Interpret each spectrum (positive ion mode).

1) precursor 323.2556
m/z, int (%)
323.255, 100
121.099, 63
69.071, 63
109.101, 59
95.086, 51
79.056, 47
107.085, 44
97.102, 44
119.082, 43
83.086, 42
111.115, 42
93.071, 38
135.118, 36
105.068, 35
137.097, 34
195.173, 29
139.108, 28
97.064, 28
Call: Fragments with one fitting formula: 109.101 C8H13+, 107.085 C8H11+, 97.102 C7H13+, 95.086 C7H11+, 83.086 C6H11+, 69.071 C5H9+.

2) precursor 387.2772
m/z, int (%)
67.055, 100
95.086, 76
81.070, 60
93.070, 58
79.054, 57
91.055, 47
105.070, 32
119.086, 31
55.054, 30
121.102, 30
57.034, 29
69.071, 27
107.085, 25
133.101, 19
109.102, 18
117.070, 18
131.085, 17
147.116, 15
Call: Fragments with one fitting formula: 147.116 C11H15+, 133.101 C10H13+, 131.085 C10H11+, 121.102 C9H13+, 119.086 C9H11+, 117.070 C9H9+, 109.102 C8H13+, 107.085 C8H11+, 105.070 C8H9+, 95.086 C7H11+, 93.070 C7H9+, 91.055 C7H7+, 81.070 C6H9+, 79.054 C6H7+, 69.071 C5H9+, 67.055 C5H7+, 57.034 C3H5O+, 55.054 C4H7+.

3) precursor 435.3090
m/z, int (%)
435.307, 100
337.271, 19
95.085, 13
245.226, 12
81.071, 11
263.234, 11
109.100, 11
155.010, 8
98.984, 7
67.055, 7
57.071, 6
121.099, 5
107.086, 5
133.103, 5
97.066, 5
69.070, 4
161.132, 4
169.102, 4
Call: Tentative formulas, best first: C24H44NaO5+, score 0.09. Fragments with one fitting formula: 169.102 C13H13+, 161.132 C12H17+, 107.086 C8H11+, 97.066 C6H9O+, 95.085 C7H11+, 81.071 C6H9+, 69.070 C5H9+, 67.055 C5H7+, 57.071 C4H9+.

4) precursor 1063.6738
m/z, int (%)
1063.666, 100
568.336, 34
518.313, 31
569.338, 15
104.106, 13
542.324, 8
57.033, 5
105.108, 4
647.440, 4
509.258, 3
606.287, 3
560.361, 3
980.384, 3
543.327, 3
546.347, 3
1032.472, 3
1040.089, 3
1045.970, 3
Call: Fragments with one fitting formula: 104.106 C5H14NO+, 57.033 C3H5O+.

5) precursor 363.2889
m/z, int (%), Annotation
363.286, 100, precursor
67.054, 98, C5H7+
95.085, 76, C7H11+
93.070, 76, C7H9+
57.034, 66, C3H5O+
81.070, 62, C6H9+
109.100, 52, C8H13+
107.085, 49, C8H11+
69.070, 41, C5H9+
55.055, 37, C4H7+
121.100, 30, C9H13+
79.054, 27, C6H7+
133.101, 25, C10H13+
83.085, 18, C6H11+
97.101, 15, C7H13+
105.069, 14, C8H9+
60.081, 12, 
91.054, 12, C7H7+
Call: C23H39O3+; most likely C23H40O4 as [M+H-H2O]+. No structure assigned.

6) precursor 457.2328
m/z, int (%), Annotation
457.231, 100, precursor
337.271, 31, C19H38NaO3+
195.001, 17, C3H9NaO6P+
439.220, 14, C21H37NaO6P+
120.966, 11, 
377.263, 7, C21H38NaO4+
359.258, 4, 
176.991, 4, C3H7NaO5P+
95.086, 2, C7H11+
81.069, 2, C6H9+
440.217, 2, 
163.147, 2, C12H19+
338.279, 1, 
133.098, 1, 
123.116, 1, C9H15+
Call: Tentatively the lipid LPA 18:2 (C21H39O7P, [M+Na]+).

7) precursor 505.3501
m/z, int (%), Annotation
505.348, 100, precursor
364.292, 16, 
487.337, 5, C28H48NaO5+
44.050, 4, 
319.225, 3, 
317.206, 2, C18H30NaO3+
149.132, 2, C11H17+
81.069, 2, C6H9+
95.085, 2, C7H11+
461.356, 2, C27H50NaO4+
133.103, 2, 
337.232, 1, C18H34NaO4+
289.176, 1, C16H26NaO3+
338.230, 1, 
495.161, 1, 
189.120, 1, 
227.122, 1, 
107.084, 1, C8H11+
Call: Tentative composition C28H50NaO6+.

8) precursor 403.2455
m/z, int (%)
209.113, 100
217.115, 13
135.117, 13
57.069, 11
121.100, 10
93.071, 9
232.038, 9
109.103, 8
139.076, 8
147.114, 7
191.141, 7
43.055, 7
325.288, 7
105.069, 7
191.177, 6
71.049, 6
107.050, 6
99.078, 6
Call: Fragments with one fitting formula: 135.117 C10H15+, 121.100 C9H13+, 107.050 C7H7O+, 105.069 C8H9+, 93.071 C7H9+, 57.069 C4H9+, 43.055 C3H7+.

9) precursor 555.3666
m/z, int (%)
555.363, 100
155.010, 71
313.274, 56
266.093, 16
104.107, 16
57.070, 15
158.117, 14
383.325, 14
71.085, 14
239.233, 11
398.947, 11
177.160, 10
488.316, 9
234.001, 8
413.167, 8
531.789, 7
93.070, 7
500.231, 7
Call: Fragments with one fitting formula: 104.107 C5H14NO+, 93.070 C7H9+, 71.085 C5H11+, 57.070 C4H9+.

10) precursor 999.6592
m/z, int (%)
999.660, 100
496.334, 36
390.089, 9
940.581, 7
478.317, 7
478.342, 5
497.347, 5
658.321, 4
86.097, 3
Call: Precursor loses C3H9N to 940.581. Fragments with one fitting formula: 86.097 C5H12N+.

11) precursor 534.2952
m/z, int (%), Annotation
104.107, 100, C5H14NO+
534.297, 21, precursor
475.220, 17, C21H41KO7P+
86.096, 7, C5H12N+
71.074, 7, 
487.147, 6, 
Call: Probably LPC 16:0, C24H50NO7P, as [M+K]+.

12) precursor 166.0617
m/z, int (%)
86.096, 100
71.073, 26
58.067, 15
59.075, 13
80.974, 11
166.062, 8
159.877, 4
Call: Tentative formulas, best first: C5H13NO3P+, score 0.13. Precursor loses HPO3 to 86.096. Fragments with one fitting formula: 86.096 C5H12N+.

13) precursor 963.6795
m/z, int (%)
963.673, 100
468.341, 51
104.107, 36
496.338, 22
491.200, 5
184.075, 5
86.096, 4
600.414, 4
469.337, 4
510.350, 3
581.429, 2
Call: Fragments with one fitting formula: 104.107 C5H14NO+, 86.096 C5H12N+.

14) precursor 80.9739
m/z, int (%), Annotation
62.963, 100, CClO+
63.970, 16, 
80.973, 14, precursor
54.042, 12, 
46.970, 4, 
Call: Tentative composition CH2ClO2+.
Possible structures for CHClO2 [M+H]+ (probability): 41% Chloroformic acid, O=C(O)Cl | 3% chloromethylidene(oxido)oxidanium, [O-][O+]=CCl | 56% something else

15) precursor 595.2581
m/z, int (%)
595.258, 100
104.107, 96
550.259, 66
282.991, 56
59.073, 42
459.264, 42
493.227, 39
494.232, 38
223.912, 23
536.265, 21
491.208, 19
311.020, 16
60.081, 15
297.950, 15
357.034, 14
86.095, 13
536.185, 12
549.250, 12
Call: Precursor loses CH2O2 to 549.250, C3H9N to 536.185. Fragments with one fitting formula: 104.107 C5H14NO+, 86.095 C5H12N+, 60.081 C3H10N+.

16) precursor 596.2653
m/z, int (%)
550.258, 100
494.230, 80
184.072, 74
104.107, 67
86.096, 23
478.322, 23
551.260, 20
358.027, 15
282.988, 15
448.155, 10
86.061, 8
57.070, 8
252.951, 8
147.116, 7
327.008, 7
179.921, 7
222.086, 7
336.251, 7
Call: Precursor loses CH2O2 to 550.258. Fragments with one fitting formula: 104.107 C5H14NO+, 86.096 C5H12N+, 86.061 C4H8NO+, 57.070 C4H9+.

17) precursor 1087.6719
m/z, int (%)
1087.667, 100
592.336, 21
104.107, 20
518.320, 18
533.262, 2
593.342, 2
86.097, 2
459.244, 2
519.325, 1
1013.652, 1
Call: Fragments with one fitting formula: 104.107 C5H14NO+, 86.097 C5H12N+.

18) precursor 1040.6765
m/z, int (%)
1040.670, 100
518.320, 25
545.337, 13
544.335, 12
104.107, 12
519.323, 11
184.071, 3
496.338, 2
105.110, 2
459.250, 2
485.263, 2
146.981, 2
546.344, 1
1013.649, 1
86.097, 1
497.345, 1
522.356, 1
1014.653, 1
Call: Fragments with one fitting formula: 104.107 C5H14NO+, 86.097 C5H12N+.

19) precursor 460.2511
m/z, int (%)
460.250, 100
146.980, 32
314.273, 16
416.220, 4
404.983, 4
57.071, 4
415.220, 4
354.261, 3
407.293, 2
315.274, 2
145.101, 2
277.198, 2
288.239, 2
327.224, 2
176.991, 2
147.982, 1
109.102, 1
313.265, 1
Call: Fragments with one fitting formula: 145.101 C11H13+, 57.071 C4H9+.

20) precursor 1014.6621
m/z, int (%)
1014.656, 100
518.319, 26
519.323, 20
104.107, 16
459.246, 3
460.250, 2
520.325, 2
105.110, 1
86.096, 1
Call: Fragments with one fitting formula: 104.107 C5H14NO+, 86.096 C5H12N+.

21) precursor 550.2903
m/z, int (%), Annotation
507.246, 100, C25H41NaO7P+
550.289, 42, precursor
489.236, 15, C25H39NaO6P+
508.247, 6, 
164.006, 6, 
387.290, 5, C25H39O3+
409.267, 5, C25H38NaO3+
Call: Probably LPE 22:5, C27H46NO7P, as [M+Na]+.

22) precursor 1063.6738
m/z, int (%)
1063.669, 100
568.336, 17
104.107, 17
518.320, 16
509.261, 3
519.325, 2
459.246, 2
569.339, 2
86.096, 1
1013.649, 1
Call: Fragments with one fitting formula: 104.107 C5H14NO+, 86.096 C5H12N+.

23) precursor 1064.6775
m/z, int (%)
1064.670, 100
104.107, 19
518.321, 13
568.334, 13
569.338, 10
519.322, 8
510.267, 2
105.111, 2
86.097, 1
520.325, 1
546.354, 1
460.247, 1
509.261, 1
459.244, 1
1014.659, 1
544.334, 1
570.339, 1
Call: Fragments with one fitting formula: 104.107 C5H14NO+, 86.097 C5H12N+.

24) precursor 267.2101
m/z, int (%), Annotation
43.055, 100, C3H7+
141.069, 70, C11H9+
267.211, 52, precursor
129.071, 41, C10H9+
183.115, 36, 
57.070, 34, C4H9+
155.085, 33, C12H11+
197.130, 32, 
105.070, 29, C8H9+
67.054, 21, C5H7+
131.086, 18, C10H11+
175.146, 14, 
55.054, 13, C4H7+
93.069, 13, C7H9+
182.108, 12, C14H14+•
184.071, 11, 
143.084, 11, C11H11+
86.098, 10, 
Call: Tentative composition C20H27+.

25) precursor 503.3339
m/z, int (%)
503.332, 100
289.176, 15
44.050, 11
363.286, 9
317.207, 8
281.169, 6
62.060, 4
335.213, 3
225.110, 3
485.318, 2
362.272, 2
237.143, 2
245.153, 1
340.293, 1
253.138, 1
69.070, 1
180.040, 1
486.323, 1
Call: Fragments with one fitting formula: 69.070 C5H9+, 62.060 C2H8NO+, 44.050 C2H6N+.

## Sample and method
Source: Homo sapiens
Instrument: 6545 Q-TOF LC/MS
Study: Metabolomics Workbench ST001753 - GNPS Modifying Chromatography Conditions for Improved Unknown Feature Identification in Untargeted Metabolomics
